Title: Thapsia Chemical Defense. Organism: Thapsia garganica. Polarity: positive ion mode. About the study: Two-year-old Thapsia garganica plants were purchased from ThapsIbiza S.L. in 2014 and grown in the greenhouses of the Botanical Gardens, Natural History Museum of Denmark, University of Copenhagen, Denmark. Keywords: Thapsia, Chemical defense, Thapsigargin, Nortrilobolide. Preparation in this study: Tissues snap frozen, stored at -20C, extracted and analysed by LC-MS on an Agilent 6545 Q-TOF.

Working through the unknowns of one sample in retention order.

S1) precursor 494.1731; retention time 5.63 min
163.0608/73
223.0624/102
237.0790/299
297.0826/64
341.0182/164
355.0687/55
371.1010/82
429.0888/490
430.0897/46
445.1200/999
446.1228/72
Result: Likely siloxane background ion. This scan alone may not settle the call.

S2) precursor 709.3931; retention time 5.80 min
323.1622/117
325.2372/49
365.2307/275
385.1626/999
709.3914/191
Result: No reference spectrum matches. Ranked ion formulas (unconfirmed): C41H57O10+ 0.63. The first would be C41H56O10 as [M+H]+. Under C41H57O10+: assigned ions: 385.1626 C22H25O6+, 365.2307 C21H33O5+, 325.2372 C19H33O4+, 323.1622 C21H23O3+.

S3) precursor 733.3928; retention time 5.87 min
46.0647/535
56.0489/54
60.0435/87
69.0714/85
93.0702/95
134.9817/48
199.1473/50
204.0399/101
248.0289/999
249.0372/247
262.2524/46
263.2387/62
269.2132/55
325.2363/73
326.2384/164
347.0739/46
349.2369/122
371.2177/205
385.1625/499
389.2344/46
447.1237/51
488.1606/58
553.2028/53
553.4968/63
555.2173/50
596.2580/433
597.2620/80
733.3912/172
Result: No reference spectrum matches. No confident formula. Fragments with one fitting formula: 93.0702 C7H9+, 60.0435 C2H6NO+, 56.0489 C3H6N+, 46.0647 C2H8N+.

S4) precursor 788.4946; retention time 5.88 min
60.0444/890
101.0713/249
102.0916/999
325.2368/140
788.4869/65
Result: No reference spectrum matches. No confident formula. Fragments with one fitting formula: 102.0916 C5H12NO+, 101.0713 C4H9N2O+, 60.0444 C2H6NO+.

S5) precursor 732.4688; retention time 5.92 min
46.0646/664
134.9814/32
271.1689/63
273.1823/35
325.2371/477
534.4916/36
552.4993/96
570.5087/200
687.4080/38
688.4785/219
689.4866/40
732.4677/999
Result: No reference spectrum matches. No confident formula. Precursor loses CO2 to 688.4785. Fragments with one fitting formula: 46.0646 C2H8N+.

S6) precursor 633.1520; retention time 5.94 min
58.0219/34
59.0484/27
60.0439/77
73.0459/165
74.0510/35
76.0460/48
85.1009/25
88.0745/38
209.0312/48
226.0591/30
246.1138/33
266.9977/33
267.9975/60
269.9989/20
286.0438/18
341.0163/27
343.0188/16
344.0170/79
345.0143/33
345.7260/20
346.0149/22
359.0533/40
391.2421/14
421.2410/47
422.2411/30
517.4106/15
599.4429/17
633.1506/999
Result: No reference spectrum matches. No confident formula. Fragments with one fitting formula: 85.1009 C6H13+, 60.0439 C2H6NO+, 59.0484 C3H7O+.

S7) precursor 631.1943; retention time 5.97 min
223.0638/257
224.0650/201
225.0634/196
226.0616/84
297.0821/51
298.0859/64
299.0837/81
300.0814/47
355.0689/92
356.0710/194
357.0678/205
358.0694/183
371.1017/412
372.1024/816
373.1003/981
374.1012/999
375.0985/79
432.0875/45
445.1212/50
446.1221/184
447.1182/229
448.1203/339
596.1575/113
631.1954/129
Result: Likely siloxane background ion. This scan alone may not settle the call.

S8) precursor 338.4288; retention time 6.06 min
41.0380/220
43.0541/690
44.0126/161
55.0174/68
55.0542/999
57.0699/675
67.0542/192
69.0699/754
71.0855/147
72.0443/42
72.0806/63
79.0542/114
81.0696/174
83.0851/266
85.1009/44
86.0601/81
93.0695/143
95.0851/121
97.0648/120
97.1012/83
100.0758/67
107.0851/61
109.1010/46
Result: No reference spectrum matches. No confident formula. Fragments with one fitting formula: 107.0851 C8H11+, 100.0758 C5H10NO+, 97.1012 C7H13+, 97.0648 C6H9O+, 95.0851 C7H11+, 93.0695 C7H9+, 86.0601 C4H8NO+, 83.0851 C6H11+, 81.0696 C6H9+, 79.0542 C6H7+, 72.0806 C4H10N+, 71.0855 C5H11+, 69.0699 C5H9+, 67.0542 C5H7+, 57.0699 C4H9+, 55.0542 C4H7+, 55.0174 C3H3O+, 43.0541 C3H7+, 41.0380 C3H5+.

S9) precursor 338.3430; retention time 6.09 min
43.0173/139 "C2H3O+"
43.0539/266 "C3H7+"
55.0539/307 "C4H7+"
57.0695/397 "C4H9+"
67.0546/120 "C5H7+"
69.0696/999 "C5H9+"
71.0488/129 "C4H7O+"
71.0850/290 "C5H11+"
81.0698/250 "C6H9+"
83.0487/116 "C5H7O+"
83.0854/421 "C6H11+"
85.1007/152 "C6H13+"
86.0601/218 "C4H8NO+"
95.0862/253 "C7H11+"
97.1012/550 "C7H13+"
107.0846/82 "C8H11+"
109.1014/132 "C8H13+"
111.0807/159 "C7H11O+"
114.0917/298 "C6H12NO+"
123.1169/207 "C9H15+"
128.1093/103
135.1172/258 "C10H15+"
149.1328/151 "C11H17+"
233.2272/110
296.3340/95
303.3034/130 "C22H39+ (loss of H2O + NH3)"
321.3141/115 "C22H41O+ (loss of NH3)"
338.3436/163 "C22H44NO+ (precursor)"
Result: Ion C22H44NO+, likely [M+H]+ of C22H43NO; structure open. This scan alone may not settle the call.

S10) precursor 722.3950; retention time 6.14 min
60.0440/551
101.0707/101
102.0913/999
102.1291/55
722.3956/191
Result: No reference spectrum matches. No confident formula. Fragments with one fitting formula: 102.0913 C5H12NO+, 101.0707 C4H9N2O+, 60.0440 C2H6NO+.

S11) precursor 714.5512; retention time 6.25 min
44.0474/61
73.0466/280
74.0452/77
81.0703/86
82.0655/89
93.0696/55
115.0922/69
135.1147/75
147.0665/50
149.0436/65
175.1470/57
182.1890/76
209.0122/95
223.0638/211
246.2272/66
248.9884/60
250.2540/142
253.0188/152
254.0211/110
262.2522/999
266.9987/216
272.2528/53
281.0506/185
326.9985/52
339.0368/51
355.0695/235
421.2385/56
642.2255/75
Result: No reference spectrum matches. No confident formula. Fragments with one fitting formula: 93.0696 C7H9+, 82.0655 C5H8N+, 81.0703 C6H9+.

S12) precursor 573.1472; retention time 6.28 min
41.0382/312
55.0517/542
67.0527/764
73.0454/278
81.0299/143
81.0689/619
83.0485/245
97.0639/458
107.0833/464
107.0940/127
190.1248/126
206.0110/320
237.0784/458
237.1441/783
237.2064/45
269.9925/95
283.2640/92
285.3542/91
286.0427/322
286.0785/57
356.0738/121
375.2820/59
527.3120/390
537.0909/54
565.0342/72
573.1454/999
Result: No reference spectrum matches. No confident formula. Fragments with one fitting formula: 81.0689 C6H9+, 41.0382 C3H5+.

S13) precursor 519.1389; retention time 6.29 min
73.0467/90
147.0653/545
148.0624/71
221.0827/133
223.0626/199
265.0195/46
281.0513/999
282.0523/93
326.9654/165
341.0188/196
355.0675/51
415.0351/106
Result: Likely siloxane background ion.

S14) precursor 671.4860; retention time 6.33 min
43.0528/53
69.0434/41
95.0848/36 "C7H11+"
97.0995/40
119.0860/98 "C9H11+"
120.0910/29
136.0819/36
151.1477/25 "C11H19+"
153.1220/40
317.2095/27
335.2201/538
335.4122/23
336.2234/23
337.2752/61
389.2329/32 "C23H33O5+"
391.2462/164
572.4022/25
671.4877/999 "C39H68NaO7+ (precursor)"
Result: Tentative composition C39H68NaO7+. This scan alone may not settle the call.
Structure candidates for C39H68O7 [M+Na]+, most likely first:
- Uvaricin, CCCCCCCCCCC(OC(C)=O)C1CCC(C2CCC(C(O)CCCCCCCCCCCCC3=CC(C)OC3=O)O2)O1, p=16%
- CCCCCCCCCCCCC(OC(C)=O)C1CCC(C(CCCCCCCCCCCCC2=CC(C)OC2=O)OC(C)=O)O1, p=3%
- CCCCCCCCCCC(OC(C)=O)C1CCC(C2CCC(C(O)CCCCCCCCCCCCC3C=C(C)OC3=O)O2)O1, p=3%
- something else, p=78%

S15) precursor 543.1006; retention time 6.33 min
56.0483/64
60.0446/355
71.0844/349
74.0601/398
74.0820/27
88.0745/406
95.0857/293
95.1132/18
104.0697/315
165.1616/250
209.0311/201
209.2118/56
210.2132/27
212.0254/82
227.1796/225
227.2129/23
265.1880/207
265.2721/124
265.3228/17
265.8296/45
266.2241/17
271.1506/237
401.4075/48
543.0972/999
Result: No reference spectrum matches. No confident formula. Fragments with one fitting formula: 104.0697 C4H10NO2+, 95.0857 C7H11+, 74.0601 C3H8NO+, 60.0446 C2H6NO+.

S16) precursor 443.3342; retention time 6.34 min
45.0336/192 "C2H5O+"
45.0541/11
55.0544/113 "C4H7+"
55.0669/23
261.1291/28 "C10H22NaO6+"
375.0074/13
443.3327/999 "C23H48NaO6+ (precursor)"
Result: Tentative composition C23H48NaO6+. This scan alone may not settle the call.
Structure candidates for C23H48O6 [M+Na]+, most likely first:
- 2-[2-[2-[2-(2-tridecoxyethoxy)ethoxy]ethoxy]ethoxy]ethanol, CCCCCCCCCCCCCOCCOCCOCCOCCOCCO, p=20%
- CCCCCCCCCC(CCC)OCCOCCOCCOCCOCCO, p=4%
- CC(C)CCCCCCCCCCOCCOCCOCCOCCOCCO, p=4%
- something else, p=72%

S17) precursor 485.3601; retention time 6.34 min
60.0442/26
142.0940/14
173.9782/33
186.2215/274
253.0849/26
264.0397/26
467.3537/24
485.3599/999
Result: Tentative composition C29H50NaO4+. Another ion of the same compound would help confirm this.

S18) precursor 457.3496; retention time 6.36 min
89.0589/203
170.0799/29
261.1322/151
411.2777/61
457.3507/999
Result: Tentative composition C24H50NaO6+. This scan alone may not settle the call.

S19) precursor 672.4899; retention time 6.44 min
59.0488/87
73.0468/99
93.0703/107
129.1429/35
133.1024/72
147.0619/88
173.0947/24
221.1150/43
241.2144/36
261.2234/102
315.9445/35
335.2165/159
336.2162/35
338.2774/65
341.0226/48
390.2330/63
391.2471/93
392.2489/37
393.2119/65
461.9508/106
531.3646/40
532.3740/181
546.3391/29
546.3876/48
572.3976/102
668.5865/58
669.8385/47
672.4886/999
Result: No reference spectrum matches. No confident formula. Fragments with one fitting formula: 93.0703 C7H9+, 59.0488 C3H7O+.
